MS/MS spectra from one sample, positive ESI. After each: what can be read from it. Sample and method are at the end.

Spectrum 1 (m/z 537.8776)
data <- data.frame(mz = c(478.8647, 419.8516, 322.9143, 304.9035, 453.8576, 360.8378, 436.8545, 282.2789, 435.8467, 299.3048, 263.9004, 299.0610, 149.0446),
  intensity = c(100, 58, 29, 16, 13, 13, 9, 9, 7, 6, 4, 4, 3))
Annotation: Reads as inorganic or metal-containing ion. Eluted at 79.9 min.

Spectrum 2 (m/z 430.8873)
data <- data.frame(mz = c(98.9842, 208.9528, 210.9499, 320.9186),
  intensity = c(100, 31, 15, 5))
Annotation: Reads as inorganic or metal-containing ion. Eluted at 79.5 min.

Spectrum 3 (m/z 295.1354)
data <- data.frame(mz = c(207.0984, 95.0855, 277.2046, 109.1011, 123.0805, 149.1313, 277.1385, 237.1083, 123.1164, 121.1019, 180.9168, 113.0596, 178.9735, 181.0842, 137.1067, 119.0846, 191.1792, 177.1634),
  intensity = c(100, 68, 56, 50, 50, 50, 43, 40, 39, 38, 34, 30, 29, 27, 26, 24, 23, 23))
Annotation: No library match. No formula scored well. Small ions: 123.0805 C8H11O+, 109.1011 C8H13+, 95.0855 C7H11+. Eluted at 79.0 min.

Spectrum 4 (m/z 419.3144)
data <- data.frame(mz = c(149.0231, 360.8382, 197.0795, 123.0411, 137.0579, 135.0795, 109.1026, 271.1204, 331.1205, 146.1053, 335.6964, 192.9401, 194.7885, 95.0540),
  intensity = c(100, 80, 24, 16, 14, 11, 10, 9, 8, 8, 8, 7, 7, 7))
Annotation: Main product ions: 149.0231 C8H5O3+, 135.0795 C9H11O+. Ion C26H43O4+, likely [M+H]+ of C26H42O4; structure open. Eluted at 79.6 min.

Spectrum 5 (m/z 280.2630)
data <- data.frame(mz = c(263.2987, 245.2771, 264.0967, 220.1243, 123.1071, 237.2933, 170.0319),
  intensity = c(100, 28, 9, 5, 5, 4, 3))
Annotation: Composition C18H34NO+; not identified further. A better scan would help confirm this. Much of the strong signal is not assigned to this ion. Eluted at 80.3 min.

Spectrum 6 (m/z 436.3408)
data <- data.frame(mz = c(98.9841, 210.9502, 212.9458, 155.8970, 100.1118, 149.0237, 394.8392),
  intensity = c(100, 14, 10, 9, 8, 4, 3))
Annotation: Tentative composition C26H46NO4+. A better scan would help confirm this. Much of the strong signal is not assigned to this ion. Eluted at 78.9 min.

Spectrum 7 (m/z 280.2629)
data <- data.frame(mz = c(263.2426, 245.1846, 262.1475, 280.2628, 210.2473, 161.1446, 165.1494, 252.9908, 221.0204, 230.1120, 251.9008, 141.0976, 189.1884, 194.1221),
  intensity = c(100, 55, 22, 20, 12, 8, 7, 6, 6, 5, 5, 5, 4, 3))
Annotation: Composition C18H34NO+; not identified further. A better scan would help confirm this. Much of the strong signal is not assigned to this ion. Eluted at 79.2 min.

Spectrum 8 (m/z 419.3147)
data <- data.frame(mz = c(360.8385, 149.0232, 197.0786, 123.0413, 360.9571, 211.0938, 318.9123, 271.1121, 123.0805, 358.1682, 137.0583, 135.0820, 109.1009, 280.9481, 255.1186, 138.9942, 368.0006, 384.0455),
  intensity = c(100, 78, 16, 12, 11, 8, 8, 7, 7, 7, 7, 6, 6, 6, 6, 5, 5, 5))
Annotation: Peaks explained: 149.0232 C8H5O3+, 123.0805 C8H11O+. Ion C26H43O4+, likely [M+H]+ of C26H42O4; structure open. Eluted at 80.8 min.

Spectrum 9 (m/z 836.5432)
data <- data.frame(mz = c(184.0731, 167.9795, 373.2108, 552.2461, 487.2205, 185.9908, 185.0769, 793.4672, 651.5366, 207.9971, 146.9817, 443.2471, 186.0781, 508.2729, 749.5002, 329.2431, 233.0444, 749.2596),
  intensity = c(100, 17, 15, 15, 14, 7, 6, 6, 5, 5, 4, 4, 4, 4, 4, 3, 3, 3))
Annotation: Fragment formulas: 651.5366 C43H71O4+, 184.0731 C5H15NO4P+. Tentative composition C46H79NO10P+. Eluted at 78.1 min.

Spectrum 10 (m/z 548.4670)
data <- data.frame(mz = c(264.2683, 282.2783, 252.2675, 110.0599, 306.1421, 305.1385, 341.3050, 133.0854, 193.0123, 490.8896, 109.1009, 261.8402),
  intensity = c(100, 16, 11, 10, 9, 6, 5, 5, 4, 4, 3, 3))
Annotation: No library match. Tentative formulas, best first: C34H62NO4+ 0.60. Assuming C34H62NO4+: fragments: 341.3050 C21H41O3+, 282.2783 C18H36NO+, 264.2683 C18H34N+, 252.2675 C17H34N+. Eluted at 80.6 min.

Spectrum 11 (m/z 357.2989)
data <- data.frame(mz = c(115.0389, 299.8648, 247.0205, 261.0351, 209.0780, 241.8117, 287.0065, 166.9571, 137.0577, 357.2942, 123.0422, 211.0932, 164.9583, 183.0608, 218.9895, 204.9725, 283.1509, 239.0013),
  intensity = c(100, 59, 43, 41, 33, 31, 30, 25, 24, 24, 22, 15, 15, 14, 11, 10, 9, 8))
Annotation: Ion C21H41O4+, likely [M+H]+ of C21H40O4; structure open. Eluted at 80.5 min.

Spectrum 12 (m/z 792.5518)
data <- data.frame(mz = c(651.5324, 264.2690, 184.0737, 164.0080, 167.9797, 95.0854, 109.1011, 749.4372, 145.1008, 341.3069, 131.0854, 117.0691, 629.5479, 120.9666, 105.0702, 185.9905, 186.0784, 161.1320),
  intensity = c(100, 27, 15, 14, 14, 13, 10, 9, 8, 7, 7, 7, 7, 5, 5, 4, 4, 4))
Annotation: Assigned ions: 264.2690 C18H34N+, 184.0737 C5H15NO4P+. Composition C45H79NO8P+; not identified further. Eluted at 80.7 min.

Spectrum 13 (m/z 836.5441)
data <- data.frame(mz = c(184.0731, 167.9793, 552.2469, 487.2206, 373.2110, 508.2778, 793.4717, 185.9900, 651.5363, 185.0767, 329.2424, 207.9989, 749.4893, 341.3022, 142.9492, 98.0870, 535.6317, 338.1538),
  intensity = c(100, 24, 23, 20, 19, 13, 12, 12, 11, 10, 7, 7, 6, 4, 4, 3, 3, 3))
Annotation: Assigned ions: 651.5363 C43H71O4+, 184.0731 C5H15NO4P+. Tentative composition C46H79NO10P+. Eluted at 79.3 min.

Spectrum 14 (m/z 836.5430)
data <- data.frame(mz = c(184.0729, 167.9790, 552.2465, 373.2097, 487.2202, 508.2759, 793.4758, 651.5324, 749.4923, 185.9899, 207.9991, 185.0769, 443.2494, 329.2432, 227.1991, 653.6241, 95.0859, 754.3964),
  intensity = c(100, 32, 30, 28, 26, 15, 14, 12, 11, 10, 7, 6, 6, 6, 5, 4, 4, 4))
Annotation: Fragments: 184.0729 C5H15NO4P+, 95.0859 C7H11+. Tentative composition C46H79NO10P+. Eluted at 80.3 min.

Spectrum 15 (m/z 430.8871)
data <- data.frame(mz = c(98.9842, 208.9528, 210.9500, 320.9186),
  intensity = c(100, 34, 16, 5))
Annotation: Reads as inorganic or metal-containing ion. Eluted at 80.6 min.

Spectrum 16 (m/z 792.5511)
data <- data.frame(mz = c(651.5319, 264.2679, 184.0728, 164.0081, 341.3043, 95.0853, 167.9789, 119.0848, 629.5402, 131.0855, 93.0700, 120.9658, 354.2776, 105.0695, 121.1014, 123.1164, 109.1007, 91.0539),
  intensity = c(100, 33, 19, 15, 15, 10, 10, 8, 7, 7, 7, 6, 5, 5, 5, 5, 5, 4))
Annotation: Peaks explained: 341.3043 C21H41O3+, 264.2679 C18H34N+, 184.0728 C5H15NO4P+. Composition C45H79NO8P+; not identified further. Eluted at 78.4 min.

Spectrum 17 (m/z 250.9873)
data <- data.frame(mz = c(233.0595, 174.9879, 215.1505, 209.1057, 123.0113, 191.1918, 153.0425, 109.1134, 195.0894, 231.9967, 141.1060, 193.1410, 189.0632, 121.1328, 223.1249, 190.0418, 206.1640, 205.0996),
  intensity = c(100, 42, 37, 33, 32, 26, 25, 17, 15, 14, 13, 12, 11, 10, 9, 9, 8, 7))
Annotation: Reads as inorganic or metal-containing ion. A better scan would help confirm this. Eluted at 79.0 min.

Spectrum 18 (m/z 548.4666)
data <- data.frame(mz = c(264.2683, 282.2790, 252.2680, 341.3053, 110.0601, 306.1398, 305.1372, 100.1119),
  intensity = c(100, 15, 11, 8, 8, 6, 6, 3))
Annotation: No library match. Tentative formulas, best first: C34H62NO4+ 0.85. Assuming C34H62NO4+: main product ions: 282.2790 C18H36NO+, 264.2683 C18H34N+. Eluted at 79.5 min.

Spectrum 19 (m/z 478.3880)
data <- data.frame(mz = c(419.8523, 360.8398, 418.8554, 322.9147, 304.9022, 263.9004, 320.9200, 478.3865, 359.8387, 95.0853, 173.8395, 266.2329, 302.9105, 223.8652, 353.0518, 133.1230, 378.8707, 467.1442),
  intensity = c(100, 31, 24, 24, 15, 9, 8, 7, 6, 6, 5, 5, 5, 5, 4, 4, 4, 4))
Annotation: Tentative composition C29H52NO4+. A better scan would help confirm this. Much of the strong signal is not assigned to this ion. Eluted at 80.2 min.

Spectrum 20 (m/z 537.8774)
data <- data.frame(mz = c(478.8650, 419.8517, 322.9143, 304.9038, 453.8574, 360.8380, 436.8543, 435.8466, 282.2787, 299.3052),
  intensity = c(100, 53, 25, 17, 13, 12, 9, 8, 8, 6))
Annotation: Reads as inorganic or metal-containing ion. Eluted at 78.7 min.

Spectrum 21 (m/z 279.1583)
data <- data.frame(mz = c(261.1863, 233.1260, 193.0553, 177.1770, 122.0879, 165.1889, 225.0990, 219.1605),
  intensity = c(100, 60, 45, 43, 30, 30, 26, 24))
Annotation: Composition C16H23O4+; not identified further. A better scan would help confirm this. Eluted at 80.3 min.

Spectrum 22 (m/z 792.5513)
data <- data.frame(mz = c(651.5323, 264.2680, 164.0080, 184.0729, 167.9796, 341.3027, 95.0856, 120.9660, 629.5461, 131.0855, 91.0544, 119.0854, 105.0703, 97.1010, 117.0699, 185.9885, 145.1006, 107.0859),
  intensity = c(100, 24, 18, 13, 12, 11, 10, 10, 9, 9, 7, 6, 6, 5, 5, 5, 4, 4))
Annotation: Main product ions: 264.2680 C18H34N+, 184.0729 C5H15NO4P+. Composition C45H79NO8P+; not identified further. Eluted at 79.6 min.

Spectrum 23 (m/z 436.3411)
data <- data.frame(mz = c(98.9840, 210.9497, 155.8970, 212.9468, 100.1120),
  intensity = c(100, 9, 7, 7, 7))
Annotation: Tentative composition C26H46NO4+. A better scan would help confirm this. Much of the strong signal is not assigned to this ion. Eluted at 80.0 min.

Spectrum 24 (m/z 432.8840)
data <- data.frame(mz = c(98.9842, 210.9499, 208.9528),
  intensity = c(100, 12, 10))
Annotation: Reads as inorganic or metal-containing ion. Eluted at 78.1 min.

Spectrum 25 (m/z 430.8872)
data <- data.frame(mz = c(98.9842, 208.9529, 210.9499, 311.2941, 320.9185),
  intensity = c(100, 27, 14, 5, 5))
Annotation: Reads as inorganic or metal-containing ion. Eluted at 78.4 min.

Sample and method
Organism or sample type: Mus musculus
MS platform: LTQ Orbitrap Velos
Sample: material: brain cortex; time: 2 days; extract: MPLEx chloroform/methanol, lipid phase; treatment: wild-type West Nile virus; strain: C57BL/6J; method: LC-MS/MS lipidomics, positive mode, C18 150 mm
Dataset: Mouse cortex lipidome response to West Nile Virus
